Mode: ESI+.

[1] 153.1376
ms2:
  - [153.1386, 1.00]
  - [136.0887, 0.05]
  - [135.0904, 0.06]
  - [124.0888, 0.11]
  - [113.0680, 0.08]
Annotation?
Ion formula probably C9H17N2+. A better scan would help confirm this. Eluted at 14.3 min.

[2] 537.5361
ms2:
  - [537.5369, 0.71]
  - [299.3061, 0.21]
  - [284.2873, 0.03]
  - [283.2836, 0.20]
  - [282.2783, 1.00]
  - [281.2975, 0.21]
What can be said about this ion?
[M+H]+ of C34H68N2O2; a weak lead is N-[2-(hexadecanoylamino)ethyl]hexadecanamide, CCCCCCCCCCCCCCCC(=O)NCCNC(=O)CCCCCCCCCCCCCCC or something close to it. Class: Fatty Acyls. Confidence 0.68. Eluted at 14.3 min.
Possible structures for C34H68N2O2 [M+H]+ (probability): N-[2-(hexadecanoylamino)ethyl]hexadecanamide, CCCCCCCCCCCCCCCC(=O)NCCNC(=O)CCCCCCCCCCCCCCC: 0.68; something else: 0.32
Assigned peaks: 281.2975 = C18H37N2+; 282.2783 = C18H36NO+; 299.3061 = C18H39N2O+; 537.5369 = precursor

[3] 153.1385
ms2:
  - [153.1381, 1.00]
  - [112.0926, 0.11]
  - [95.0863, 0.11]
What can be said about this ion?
Ion formula probably C9H17N2+. A better scan would help confirm this. Confidence 0.69. Eluted at 14.3 min.
Assigned peaks: 95.0863 = C7H11+ loss of C2H6N2; 153.1381 = precursor

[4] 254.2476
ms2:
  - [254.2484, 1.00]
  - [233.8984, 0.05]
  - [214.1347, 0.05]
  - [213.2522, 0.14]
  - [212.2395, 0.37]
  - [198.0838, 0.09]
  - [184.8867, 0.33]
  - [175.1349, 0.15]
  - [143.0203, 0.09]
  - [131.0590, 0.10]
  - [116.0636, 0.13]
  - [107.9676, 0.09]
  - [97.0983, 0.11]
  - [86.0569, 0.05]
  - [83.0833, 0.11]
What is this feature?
Ion formula probably C16H32NO+. A better scan would help confirm this. Eluted at 14.3 min.

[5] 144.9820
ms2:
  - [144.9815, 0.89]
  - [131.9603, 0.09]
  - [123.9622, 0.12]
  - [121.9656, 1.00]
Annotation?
Likely inorganic or metal-containing ion. Confidence 0.80. Eluted at 14.3 min.

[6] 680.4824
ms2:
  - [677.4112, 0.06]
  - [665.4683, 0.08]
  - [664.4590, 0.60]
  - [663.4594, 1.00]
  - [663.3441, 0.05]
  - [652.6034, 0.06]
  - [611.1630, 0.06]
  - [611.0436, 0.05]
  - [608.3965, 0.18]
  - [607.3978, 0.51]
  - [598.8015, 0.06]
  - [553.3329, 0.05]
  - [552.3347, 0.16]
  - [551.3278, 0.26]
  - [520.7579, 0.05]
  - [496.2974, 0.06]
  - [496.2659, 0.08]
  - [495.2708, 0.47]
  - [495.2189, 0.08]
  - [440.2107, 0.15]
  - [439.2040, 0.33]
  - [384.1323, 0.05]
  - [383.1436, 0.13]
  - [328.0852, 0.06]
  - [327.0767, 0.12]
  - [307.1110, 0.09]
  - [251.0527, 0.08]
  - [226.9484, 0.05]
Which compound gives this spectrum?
Ion formula probably C42H67NO4P+. Eluted at 14.4 min.

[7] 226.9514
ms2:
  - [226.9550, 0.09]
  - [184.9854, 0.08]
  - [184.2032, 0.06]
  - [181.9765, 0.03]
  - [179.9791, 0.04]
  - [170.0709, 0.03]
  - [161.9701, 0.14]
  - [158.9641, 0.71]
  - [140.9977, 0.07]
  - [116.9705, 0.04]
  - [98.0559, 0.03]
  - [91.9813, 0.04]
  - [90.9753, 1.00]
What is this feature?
Likely inorganic or metal-containing ion. Confidence 0.80. Eluted at 14.4 min.

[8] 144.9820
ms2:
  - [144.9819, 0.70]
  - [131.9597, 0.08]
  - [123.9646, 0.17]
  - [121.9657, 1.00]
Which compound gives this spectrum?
Likely inorganic or metal-containing ion. Confidence 0.80. Eluted at 14.4 min.

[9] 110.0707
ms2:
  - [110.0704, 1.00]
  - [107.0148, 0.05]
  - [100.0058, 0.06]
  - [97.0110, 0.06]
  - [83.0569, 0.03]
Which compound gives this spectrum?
Composition C5H8N3+; not identified further. A better scan would help confirm this. Eluted at 14.4 min.

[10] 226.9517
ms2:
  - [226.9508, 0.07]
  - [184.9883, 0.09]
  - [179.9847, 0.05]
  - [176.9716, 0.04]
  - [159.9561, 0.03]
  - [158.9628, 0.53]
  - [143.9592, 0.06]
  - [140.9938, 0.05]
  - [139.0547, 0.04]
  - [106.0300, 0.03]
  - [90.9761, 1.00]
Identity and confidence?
Likely inorganic or metal-containing ion. Confidence 0.80. Eluted at 14.4 min.

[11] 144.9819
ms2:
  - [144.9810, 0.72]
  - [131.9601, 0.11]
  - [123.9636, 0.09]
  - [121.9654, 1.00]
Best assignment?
Likely inorganic or metal-containing ion. Confidence 0.80. Eluted at 14.4 min.

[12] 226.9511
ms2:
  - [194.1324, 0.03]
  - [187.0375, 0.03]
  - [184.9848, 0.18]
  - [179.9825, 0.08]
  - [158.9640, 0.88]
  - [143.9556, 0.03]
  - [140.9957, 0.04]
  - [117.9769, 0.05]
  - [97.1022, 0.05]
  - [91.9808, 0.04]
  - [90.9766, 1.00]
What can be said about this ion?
Likely inorganic or metal-containing ion. Confidence 0.80. Eluted at 14.4 min.

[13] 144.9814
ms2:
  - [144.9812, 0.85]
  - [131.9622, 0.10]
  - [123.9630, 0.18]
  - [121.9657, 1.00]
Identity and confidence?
Likely inorganic or metal-containing ion. Confidence 0.80. Eluted at 14.4 min.

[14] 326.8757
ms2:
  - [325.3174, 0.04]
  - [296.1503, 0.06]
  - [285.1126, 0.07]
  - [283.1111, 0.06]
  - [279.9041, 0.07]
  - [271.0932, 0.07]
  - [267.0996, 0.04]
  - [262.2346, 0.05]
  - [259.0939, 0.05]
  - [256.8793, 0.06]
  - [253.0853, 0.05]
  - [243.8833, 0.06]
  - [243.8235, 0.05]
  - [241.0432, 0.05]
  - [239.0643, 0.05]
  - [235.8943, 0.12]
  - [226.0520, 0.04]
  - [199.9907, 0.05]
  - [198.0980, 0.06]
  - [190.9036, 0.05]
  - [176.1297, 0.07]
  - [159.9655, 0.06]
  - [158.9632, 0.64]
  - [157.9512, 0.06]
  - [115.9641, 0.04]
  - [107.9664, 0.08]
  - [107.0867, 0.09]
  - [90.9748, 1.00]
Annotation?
Likely inorganic or metal-containing ion. A better scan would help confirm this. Confidence 0.74. Eluted at 14.4 min.

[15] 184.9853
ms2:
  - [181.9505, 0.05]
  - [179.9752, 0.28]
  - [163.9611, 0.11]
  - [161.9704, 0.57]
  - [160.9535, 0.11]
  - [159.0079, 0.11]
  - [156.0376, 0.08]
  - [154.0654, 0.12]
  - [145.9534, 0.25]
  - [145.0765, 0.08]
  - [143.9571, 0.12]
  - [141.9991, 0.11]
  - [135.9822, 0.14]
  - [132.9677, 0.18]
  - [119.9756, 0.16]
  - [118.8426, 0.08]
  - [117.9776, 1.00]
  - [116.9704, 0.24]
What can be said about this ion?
Likely inorganic or metal-containing ion. Confidence 0.80. Eluted at 14.4 min.

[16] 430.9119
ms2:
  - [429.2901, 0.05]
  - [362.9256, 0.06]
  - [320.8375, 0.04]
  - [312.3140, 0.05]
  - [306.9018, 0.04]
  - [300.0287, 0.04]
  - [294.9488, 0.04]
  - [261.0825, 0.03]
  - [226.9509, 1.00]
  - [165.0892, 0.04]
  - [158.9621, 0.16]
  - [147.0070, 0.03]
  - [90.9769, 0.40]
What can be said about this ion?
Likely inorganic or metal-containing ion. Confidence 0.80. Eluted at 14.4 min.

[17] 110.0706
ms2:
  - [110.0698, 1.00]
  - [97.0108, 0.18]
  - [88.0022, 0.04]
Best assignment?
Composition C5H8N3+; not identified further. A better scan would help confirm this. Eluted at 14.4 min.

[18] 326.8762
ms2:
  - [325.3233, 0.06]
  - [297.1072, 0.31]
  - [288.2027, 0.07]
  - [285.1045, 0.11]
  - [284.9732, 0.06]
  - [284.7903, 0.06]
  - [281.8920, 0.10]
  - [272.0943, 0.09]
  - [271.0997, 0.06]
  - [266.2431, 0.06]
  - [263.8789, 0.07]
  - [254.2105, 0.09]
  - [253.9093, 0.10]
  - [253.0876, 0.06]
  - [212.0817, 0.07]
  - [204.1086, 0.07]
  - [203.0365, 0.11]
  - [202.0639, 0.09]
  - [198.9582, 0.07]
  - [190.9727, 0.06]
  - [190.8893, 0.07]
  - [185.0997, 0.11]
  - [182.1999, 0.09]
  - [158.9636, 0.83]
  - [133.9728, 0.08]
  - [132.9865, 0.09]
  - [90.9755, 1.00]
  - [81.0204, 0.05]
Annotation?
Likely inorganic or metal-containing ion. A better scan would help confirm this. Confidence 0.76. Eluted at 14.4 min.

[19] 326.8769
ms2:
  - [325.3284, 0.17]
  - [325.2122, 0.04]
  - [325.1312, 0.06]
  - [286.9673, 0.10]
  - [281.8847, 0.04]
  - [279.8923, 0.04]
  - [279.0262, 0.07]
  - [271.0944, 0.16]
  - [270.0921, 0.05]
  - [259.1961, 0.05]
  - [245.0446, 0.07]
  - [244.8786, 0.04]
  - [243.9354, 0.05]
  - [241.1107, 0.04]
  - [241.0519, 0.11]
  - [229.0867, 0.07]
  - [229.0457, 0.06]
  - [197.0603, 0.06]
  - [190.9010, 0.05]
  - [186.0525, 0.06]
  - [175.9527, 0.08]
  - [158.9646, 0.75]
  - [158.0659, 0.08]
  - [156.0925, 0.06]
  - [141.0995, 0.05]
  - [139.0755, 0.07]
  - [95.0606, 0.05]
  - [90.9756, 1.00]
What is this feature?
Likely inorganic or metal-containing ion. A better scan would help confirm this. Confidence 0.77. Eluted at 14.5 min.

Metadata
Species: Citrus sinensis
Acquired on: maXis 4G
Preparation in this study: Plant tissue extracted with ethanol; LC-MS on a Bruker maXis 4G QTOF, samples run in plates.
Strain: Ruby Red
Health: Sick
Material: Roots
Hlb disease rating: 4.5
Genotype: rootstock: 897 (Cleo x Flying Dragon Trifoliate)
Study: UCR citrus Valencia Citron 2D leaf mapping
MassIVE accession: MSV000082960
